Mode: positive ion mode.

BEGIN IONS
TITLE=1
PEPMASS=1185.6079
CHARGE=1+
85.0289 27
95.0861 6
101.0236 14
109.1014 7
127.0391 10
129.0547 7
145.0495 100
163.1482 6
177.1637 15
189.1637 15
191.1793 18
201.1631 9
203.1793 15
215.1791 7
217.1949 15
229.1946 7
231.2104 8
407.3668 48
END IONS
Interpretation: Small ions: 163.1482 C12H19+, 145.0495 C6H9O4+, 129.0547 C6H9O3+, 127.0391 C6H7O3+, 109.1014 C8H13+, 101.0236 C4H5O3+, 85.0289 C4H5O2+. Elutes at 6.1 min.

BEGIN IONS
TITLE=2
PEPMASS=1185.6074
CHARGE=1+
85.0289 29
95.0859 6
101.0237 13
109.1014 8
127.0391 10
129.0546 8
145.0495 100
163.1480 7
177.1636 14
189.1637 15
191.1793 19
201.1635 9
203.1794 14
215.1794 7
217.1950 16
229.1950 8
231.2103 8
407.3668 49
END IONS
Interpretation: Small ions: 163.1480 C12H19+, 145.0495 C6H9O4+, 129.0546 C6H9O3+, 127.0391 C6H7O3+, 109.1014 C8H13+, 101.0237 C4H5O3+, 95.0859 C7H11+, 85.0289 C4H5O2+. Elutes at 6.2 min.

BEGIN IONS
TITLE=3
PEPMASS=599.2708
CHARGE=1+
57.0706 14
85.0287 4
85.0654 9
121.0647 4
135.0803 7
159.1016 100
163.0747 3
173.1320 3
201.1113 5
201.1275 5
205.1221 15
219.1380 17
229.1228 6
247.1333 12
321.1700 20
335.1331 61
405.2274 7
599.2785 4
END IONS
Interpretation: Ion formula probably C29H43O13+. Another ion of the same compound would help confirm this. Confidence 0.52. Elutes at 6.2 min.
Peak assignments: 57.0706 C4H9+ | 85.0654 C5H9O+ | 135.0803 C9H11O+ | 159.1016 C8H15O3+ | 201.1113 C10H17O4+ | 201.1275 C14H17O+ | 205.1221 C13H17O2+ | 219.1380 C14H19O2+ | 229.1228 C15H17O2+ | 247.1333 C15H19O3+ | 321.1700 C18H25O5+ | 335.1331 C14H23O9+ | 405.2274 C23H33O6+

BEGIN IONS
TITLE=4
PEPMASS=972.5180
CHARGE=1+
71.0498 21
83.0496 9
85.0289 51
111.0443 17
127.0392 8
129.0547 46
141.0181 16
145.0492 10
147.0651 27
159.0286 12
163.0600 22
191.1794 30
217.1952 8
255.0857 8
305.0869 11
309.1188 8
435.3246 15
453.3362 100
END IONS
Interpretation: Likely formula C48H74O19 ([M+NH4]+, ion C48H78NO19+). This scan alone may not settle the call. Confidence 0.87. Elutes at 6.2 min.
Peak assignments: 71.0498 C4H7O+ | 83.0496 C5H7O+ | 85.0289 C4H5O2+ | 111.0443 C6H7O2+ | 127.0392 C6H7O3+ | 129.0547 C6H9O3+ | 141.0181 C6H5O4+ | 145.0492 C6H9O4+ | 147.0651 C6H11O4+ | 159.0286 C6H7O5+ | 163.0600 C6H11O5+ | 191.1794 C14H23+ | 217.1952 C16H25+ | 255.0857 C12H15O6+ | 305.0869 C12H17O9+ | 309.1188 C12H21O9+ | 435.3246 C30H43O2+ | 453.3362 C30H45O3+

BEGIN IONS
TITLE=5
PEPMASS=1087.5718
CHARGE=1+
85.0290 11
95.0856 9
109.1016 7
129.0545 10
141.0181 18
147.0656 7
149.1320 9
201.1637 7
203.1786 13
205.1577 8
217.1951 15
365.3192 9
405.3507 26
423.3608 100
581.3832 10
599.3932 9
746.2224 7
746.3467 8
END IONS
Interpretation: Likely formula C54H88O23 ([M+H-H2O]+, ion C54H87O22+). Confidence 0.86. Elutes at 6.3 min.
Peak assignments: 85.0290 C4H5O2+ | 95.0856 C7H11+ | 109.1016 C8H13+ | 129.0545 C6H9O3+ | 141.0181 C6H5O4+ | 147.0656 C6H11O4+ | 149.1320 C11H17+ | 201.1637 C15H21+ | 203.1786 C15H23+ | 205.1577 C14H21O+ | 217.1951 C16H25+ | 365.3192 C27H41+ | 405.3507 C30H45+ | 423.3608 C30H47O+ | 599.3932 C36H55O7+
Candidates for C54H88O23 [M+H-H2O]+, with the chance of each: Primulic acid, CC1OC(OC2C(OC3CCC4(C)C(CCC5(C)C4CC=C4C6CC(C)(C)CCC6(CO)C(O)CC45C)C3(C)C)OC(C(=O)O)C(OC3OC(COC4OC(CO)C(O)C(O)C4O)C(O)C(O)C3O)C2O)C(O)C(O)C1O 20% | none of these 80%

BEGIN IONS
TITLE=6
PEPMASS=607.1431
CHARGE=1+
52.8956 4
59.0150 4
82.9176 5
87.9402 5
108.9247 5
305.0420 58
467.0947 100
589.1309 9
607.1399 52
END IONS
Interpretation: Candidate ion formulas, none certain: C24H32O16P+, score 0.21. Elutes at 6.4 min.

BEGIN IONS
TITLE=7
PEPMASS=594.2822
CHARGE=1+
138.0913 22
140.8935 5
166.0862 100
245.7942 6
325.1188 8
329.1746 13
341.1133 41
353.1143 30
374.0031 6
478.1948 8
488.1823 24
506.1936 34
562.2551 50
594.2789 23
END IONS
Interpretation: Ion formula probably C32H40N3O8+. Confidence 0.55. Elutes at 6.4 min.
Peak assignments: 138.0913 C8H12NO+ | 166.0862 C9H12NO2+ | 325.1188 C18H17N2O4+ | 329.1746 C20H25O4+ | 341.1133 C18H17N2O5+ | 353.1143 C19H17N2O5+ | 488.1823 C29H28O7+• | 562.2551 C31H36N3O7+ (CH4O lost) | 594.2789 C32H40N3O8+ (precursor)

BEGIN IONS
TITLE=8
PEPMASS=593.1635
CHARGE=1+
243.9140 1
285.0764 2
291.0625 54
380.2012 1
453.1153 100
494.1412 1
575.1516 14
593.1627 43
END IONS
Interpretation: Candidate ion formulas, none certain: C29H30NaO12+, score 0.46. Elutes at 6.5 min.

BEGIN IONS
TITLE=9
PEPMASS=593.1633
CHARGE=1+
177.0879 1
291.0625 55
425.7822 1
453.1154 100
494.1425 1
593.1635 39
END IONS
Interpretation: Candidate ion formulas, none certain: C24H34O15P+, score 0.12. Elutes at 6.5 min.

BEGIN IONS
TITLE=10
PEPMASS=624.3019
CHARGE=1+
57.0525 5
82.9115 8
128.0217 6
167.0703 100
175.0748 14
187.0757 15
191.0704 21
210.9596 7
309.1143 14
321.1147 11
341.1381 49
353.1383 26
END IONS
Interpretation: Likely formula C31H42O12 ([M+NH4]+, ion C31H46NO12+). Confidence 0.88. Elutes at 6.6 min.
Peak assignments: 167.0703 C9H11O3+ | 175.0748 C11H11O2+ | 187.0757 C12H11O2+ | 191.0704 C11H11O3+ | 309.1143 C22H15NO+• | 321.1147 C23H15NO+• | 341.1381 C20H21O5+
Candidates for C31H42O12 [M+NH4]+, with the chance of each: CCCCOCC=Cc1cc(OC)c2c(c1)C(COC1OC(CO)C(O)C(O)C1O)C(c1cc(OC)c(O)c(OC)c1)O2 (in silico) 12% | CCCCOCC=Cc1cc(OC)c2c(c1)C(CO)C(c1cc(OC)c(OC3OC(CO)C(O)C(O)C3O)c(OC)c1)O2 (in silico) 5% | none of these 83%

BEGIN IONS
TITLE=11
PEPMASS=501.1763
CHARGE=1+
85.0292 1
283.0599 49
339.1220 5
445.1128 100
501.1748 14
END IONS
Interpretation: Ion formula probably C26H29O10+. This scan alone may not settle the call. Confidence 0.77. Elutes at 6.6 min.
Peak assignments: 283.0599 C16H11O5+ | 339.1220 C20H19O5+ | 445.1128 C22H21O10+ (C4H8 lost) | 501.1748 C26H29O10+ (precursor)

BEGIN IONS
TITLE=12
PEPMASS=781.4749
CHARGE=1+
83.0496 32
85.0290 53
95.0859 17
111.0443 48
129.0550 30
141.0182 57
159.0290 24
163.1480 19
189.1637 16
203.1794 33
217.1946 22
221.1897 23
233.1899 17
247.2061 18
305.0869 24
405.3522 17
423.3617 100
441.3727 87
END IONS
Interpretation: Likely formula C42H68O13 ([M+H]+, ion C42H69O13+). Confidence 0.88. Elutes at 6.6 min.
Peak assignments: 83.0496 C5H7O+ | 85.0290 C4H5O2+ | 95.0859 C7H11+ | 111.0443 C6H7O2+ | 129.0550 C6H9O3+ | 141.0182 C6H5O4+ | 159.0290 C6H7O5+ | 163.1480 C12H19+ | 189.1637 C14H21+ | 203.1794 C15H23+ | 217.1946 C16H25+ | 221.1897 C15H25O+ | 233.1899 C16H25O+ | 247.2061 C17H27O+ | 305.0869 C12H17O9+ | 405.3522 C30H45+ | 423.3617 C30H47O+ | 441.3727 C30H49O2+

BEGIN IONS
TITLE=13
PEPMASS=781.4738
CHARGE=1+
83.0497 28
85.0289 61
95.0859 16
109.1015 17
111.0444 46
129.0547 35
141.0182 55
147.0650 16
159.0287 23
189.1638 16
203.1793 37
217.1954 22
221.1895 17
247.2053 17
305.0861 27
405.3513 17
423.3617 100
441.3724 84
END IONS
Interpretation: Likely formula C42H68O13 ([M+H]+, ion C42H69O13+). Confidence 0.89. Elutes at 6.6 min.
Peak assignments: 83.0497 C5H7O+ | 85.0289 C4H5O2+ | 95.0859 C7H11+ | 109.1015 C8H13+ | 111.0444 C6H7O2+ | 129.0547 C6H9O3+ | 141.0182 C6H5O4+ | 147.0650 C6H11O4+ | 159.0287 C6H7O5+ | 189.1638 C14H21+ | 203.1793 C15H23+ | 217.1954 C16H25+ | 221.1895 C15H25O+ | 247.2053 C17H27O+ | 305.0861 C12H17O9+ | 405.3513 C30H45+ | 423.3617 C30H47O+ | 441.3724 C30H49O2+

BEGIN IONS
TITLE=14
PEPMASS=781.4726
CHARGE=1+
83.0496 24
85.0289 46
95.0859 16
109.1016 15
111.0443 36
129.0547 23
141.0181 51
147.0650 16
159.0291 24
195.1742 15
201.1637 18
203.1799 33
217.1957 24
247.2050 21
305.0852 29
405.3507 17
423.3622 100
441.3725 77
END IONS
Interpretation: Likely formula C42H68O13 ([M+H]+, ion C42H69O13+). Confidence 0.89. Elutes at 6.7 min.
Peak assignments: 83.0496 C5H7O+ | 85.0289 C4H5O2+ | 95.0859 C7H11+ | 109.1016 C8H13+ | 111.0443 C6H7O2+ | 129.0547 C6H9O3+ | 141.0181 C6H5O4+ | 147.0650 C6H11O4+ | 159.0291 C6H7O5+ | 195.1742 C13H23O+ | 201.1637 C15H21+ | 203.1799 C15H23+ | 217.1957 C16H25+ | 247.2050 C17H27O+ | 405.3507 C30H45+ | 423.3622 C30H47O+ | 441.3725 C30H49O2+

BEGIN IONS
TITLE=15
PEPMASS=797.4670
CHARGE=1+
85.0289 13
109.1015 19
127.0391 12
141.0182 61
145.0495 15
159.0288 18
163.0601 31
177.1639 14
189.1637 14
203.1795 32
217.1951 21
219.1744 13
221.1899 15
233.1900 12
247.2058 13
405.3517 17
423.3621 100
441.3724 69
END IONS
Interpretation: Tentatively Soyasaponin III, CC1(C)CC(O)C2(C)CCC3(C)C(=CCC4C5(C)CCC(OC6OC(C(=O)O)C(O)C(O)C6OC6OC(CO)C(O)C(O)C6O)C(C)(CO)C5CCC43C)C2C1 or a related isomer (C42H68O14, [M+H]+). Confidence 0.66. Elutes at 6.7 min.
Peak assignments: 85.0289 C4H5O2+ | 109.1015 C8H13+ | 127.0391 C6H7O3+ | 141.0182 C6H5O4+ | 145.0495 C6H9O4+ | 159.0288 C6H7O5+ | 163.0601 C6H11O5+ | 177.1639 C13H21+ | 189.1637 C14H21+ | 203.1795 C15H23+ | 217.1951 C16H25+ | 219.1744 C15H23O+ | 221.1899 C15H25O+ | 233.1900 C16H25O+ | 247.2058 C17H27O+ | 405.3517 C30H45+ | 423.3621 C30H47O+ | 441.3724 C30H49O2+
Candidates for C42H68O14 [M+H]+, with the chance of each: Soyasaponin III, CC1(C)CC(O)C2(C)CCC3(C)C(=CCC4C5(C)CCC(OC6OC(C(=O)O)C(O)C(O)C6OC6OC(CO)C(O)C(O)C6O)C(C)(CO)C5CCC43C)C2C1 66% | CC1(C)CC2C3=CCC4C5(C)CCC(OC6OC(C(=O)O)C(O)C(O)C6OC6OC(CO)C(O)C(O)C6O)C(C)(CO)C5CCC4(C)C3(C)CCC2(C)CC1O 7% | none of these 27%

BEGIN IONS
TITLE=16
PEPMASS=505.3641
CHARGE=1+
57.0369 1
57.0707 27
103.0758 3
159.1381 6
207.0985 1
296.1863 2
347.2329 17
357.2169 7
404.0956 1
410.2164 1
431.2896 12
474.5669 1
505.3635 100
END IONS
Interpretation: Small ions: 159.1381 C9H19O2+, 103.0758 C5H11O2+. Elutes at 6.8 min.

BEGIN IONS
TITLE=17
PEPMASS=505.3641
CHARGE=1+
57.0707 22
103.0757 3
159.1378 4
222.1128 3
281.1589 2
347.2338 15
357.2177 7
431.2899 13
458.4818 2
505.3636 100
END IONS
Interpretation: Small ions: 159.1378 C9H19O2+, 103.0757 C5H11O2+. Elutes at 6.8 min.

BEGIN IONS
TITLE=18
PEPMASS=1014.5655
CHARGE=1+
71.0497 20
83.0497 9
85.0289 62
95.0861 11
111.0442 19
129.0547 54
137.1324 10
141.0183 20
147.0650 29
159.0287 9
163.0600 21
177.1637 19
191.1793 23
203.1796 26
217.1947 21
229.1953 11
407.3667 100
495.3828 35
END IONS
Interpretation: Small ions: 163.0600 C6H11O5+, 159.0287 C6H7O5+, 147.0650 C6H11O4+, 141.0183 C6H5O4+, 137.1324 C10H17+, 129.0547 C6H9O3+, 111.0442 C6H7O2+, 85.0289 C4H5O2+. Often a marker: 163.0600 (hexose oxonium); isomers are possible. Elutes at 6.8 min.

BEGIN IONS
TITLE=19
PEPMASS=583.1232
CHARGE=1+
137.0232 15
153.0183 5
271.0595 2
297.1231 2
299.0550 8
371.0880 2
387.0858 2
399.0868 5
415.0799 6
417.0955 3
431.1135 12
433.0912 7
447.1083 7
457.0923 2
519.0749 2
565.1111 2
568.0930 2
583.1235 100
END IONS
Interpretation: Ion formula probably C32H23O11+. Confidence 0.84. Elutes at 6.9 min.
Peak assignments: 137.0232 C7H5O3+ | 153.0183 C7H5O4+ | 271.0595 C15H11O5+ | 299.0550 C16H11O6+ | 387.0858 C23H15O6+ | 399.0868 C24H15O6+ | 415.0799 C24H15O7+ | 431.1135 C25H19O7+ | 433.0912 C24H17O8+ | 447.1083 C25H19O8+ | 457.0923 C26H17O8+ | 583.1235 C32H23O11+ (precursor)

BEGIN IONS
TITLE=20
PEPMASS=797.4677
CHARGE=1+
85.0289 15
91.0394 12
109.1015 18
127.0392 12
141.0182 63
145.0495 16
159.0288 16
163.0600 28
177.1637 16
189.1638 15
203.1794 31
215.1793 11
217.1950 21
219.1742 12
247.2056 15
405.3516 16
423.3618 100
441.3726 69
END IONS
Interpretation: Tentatively Soyasaponin III, CC1(C)CC(O)C2(C)CCC3(C)C(=CCC4C5(C)CCC(OC6OC(C(=O)O)C(O)C(O)C6OC6OC(CO)C(O)C(O)C6O)C(C)(CO)C5CCC43C)C2C1 or a related isomer (C42H68O14, [M+H]+). Confidence 0.52. Elutes at 6.9 min.
Peak assignments: 85.0289 C4H5O2+ | 91.0394 C3H7O3+ | 109.1015 C8H13+ | 127.0392 C6H7O3+ | 141.0182 C6H5O4+ | 145.0495 C6H9O4+ | 159.0288 C6H7O5+ | 163.0600 C6H11O5+ | 177.1637 C13H21+ | 189.1638 C14H21+ | 203.1794 C15H23+ | 215.1793 C16H23+ | 217.1950 C16H25+ | 219.1742 C15H23O+ | 247.2056 C17H27O+ | 405.3516 C30H45+ | 423.3618 C30H47O+ | 441.3726 C30H49O2+
Candidates for C42H68O14 [M+H]+, with the chance of each: Soyasaponin III, CC1(C)CC(O)C2(C)CCC3(C)C(=CCC4C5(C)CCC(OC6OC(C(=O)O)C(O)C(O)C6OC6OC(CO)C(O)C(O)C6O)C(C)(CO)C5CCC43C)C2C1 29% | none of these 71%

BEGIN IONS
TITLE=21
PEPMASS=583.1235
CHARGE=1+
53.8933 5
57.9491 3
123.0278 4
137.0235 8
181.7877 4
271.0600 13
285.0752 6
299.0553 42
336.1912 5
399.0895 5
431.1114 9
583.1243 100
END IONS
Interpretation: Ion formula probably C32H23O11+. This scan alone may not settle the call. Confidence 0.82. Elutes at 6.9 min.
Peak assignments: 137.0235 C7H5O3+ | 271.0600 C15H11O5+ | 285.0752 C16H13O5+ | 299.0553 C16H11O6+ | 431.1114 C25H19O7+ | 583.1243 C32H23O11+ (precursor)

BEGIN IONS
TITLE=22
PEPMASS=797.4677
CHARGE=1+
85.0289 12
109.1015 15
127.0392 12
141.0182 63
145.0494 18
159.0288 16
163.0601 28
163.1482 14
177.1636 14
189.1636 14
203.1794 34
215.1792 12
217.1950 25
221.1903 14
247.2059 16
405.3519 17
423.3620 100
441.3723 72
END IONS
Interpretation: Tentatively Soyasaponin III, CC1(C)CC(O)C2(C)CCC3(C)C(=CCC4C5(C)CCC(OC6OC(C(=O)O)C(O)C(O)C6OC6OC(CO)C(O)C(O)C6O)C(C)(CO)C5CCC43C)C2C1 or a related isomer (C42H68O14, [M+H]+). Confidence 0.52. Elutes at 6.9 min.
Peak assignments: 85.0289 C4H5O2+ | 109.1015 C8H13+ | 127.0392 C6H7O3+ | 141.0182 C6H5O4+ | 145.0494 C6H9O4+ | 159.0288 C6H7O5+ | 163.0601 C6H11O5+ | 163.1482 C12H19+ | 177.1636 C13H21+ | 189.1636 C14H21+ | 203.1794 C15H23+ | 215.1792 C16H23+ | 217.1950 C16H25+ | 221.1903 C15H25O+ | 247.2059 C17H27O+ | 405.3519 C30H45+ | 423.3620 C30H47O+ | 441.3723 C30H49O2+
Candidates for C42H68O14 [M+H]+, with the chance of each: Soyasaponin III, CC1(C)CC(O)C2(C)CCC3(C)C(=CCC4C5(C)CCC(OC6OC(C(=O)O)C(O)C(O)C6OC6OC(CO)C(O)C(O)C6O)C(C)(CO)C5CCC43C)C2C1 29% | none of these 71%

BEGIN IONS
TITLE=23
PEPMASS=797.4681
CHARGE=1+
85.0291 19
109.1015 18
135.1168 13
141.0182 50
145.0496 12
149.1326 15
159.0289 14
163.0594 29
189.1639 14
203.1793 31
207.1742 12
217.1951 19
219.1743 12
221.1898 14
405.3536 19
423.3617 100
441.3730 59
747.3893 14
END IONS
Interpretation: Tentatively Soyasaponin III, CC1(C)CC(O)C2(C)CCC3(C)C(=CCC4C5(C)CCC(OC6OC(C(=O)O)C(O)C(O)C6OC6OC(CO)C(O)C(O)C6O)C(C)(CO)C5CCC43C)C2C1 or a related isomer (C42H68O14, [M+H]+). Confidence 0.52. Elutes at 6.9 min.
Peak assignments: 85.0291 C4H5O2+ | 109.1015 C8H13+ | 135.1168 C10H15+ | 141.0182 C6H5O4+ | 145.0496 C6H9O4+ | 149.1326 C11H17+ | 159.0289 C6H7O5+ | 163.0594 C6H11O5+ | 189.1639 C14H21+ | 203.1793 C15H23+ | 207.1742 C14H23O+ | 217.1951 C16H25+ | 219.1743 C15H23O+ | 221.1898 C15H25O+ | 423.3617 C30H47O+ | 441.3730 C30H49O2+
Candidates for C42H68O14 [M+H]+, with the chance of each: Soyasaponin III, CC1(C)CC(O)C2(C)CCC3(C)C(=CCC4C5(C)CCC(OC6OC(C(=O)O)C(O)C(O)C6OC6OC(CO)C(O)C(O)C6O)C(C)(CO)C5CCC43C)C2C1 29% | none of these 71%

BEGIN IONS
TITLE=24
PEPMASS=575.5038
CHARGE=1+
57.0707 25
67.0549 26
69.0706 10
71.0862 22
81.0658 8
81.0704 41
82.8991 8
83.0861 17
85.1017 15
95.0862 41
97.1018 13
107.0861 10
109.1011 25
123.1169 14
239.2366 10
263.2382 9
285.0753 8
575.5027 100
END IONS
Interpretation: Likely formula C37H68O5 ([M+H-H2O]+, ion C37H67O4+). Confidence 0.90. Elutes at 6.9 min.
Peak assignments: 57.0707 C4H9+ | 67.0549 C5H7+ | 69.0706 C5H9+ | 71.0862 C5H11+ | 81.0704 C6H9+ | 83.0861 C6H11+ | 85.1017 C6H13+ | 95.0862 C7H11+ | 97.1018 C7H13+ | 107.0861 C8H11+ | 109.1011 C8H13+ | 123.1169 C9H15+ | 239.2366 C16H31O+ | 575.5027 C37H67O4+ (precursor)

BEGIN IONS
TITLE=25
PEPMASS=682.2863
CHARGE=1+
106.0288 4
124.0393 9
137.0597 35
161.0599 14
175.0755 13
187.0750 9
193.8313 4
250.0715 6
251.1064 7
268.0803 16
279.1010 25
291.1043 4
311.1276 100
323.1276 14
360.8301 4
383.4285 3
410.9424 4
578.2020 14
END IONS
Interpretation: Small ions: 137.0597 C8H9O2+, 124.0393 C6H6NO2+. Elutes at 7.0 min.

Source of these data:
Sample origin: Baptisia tinctoria
Acquired on: Orbitrap Fusion
Study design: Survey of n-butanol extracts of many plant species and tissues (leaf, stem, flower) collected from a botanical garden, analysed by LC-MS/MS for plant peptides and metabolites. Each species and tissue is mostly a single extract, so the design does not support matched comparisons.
This injection: setting: botanical garden, adult live plants; material: flower
Data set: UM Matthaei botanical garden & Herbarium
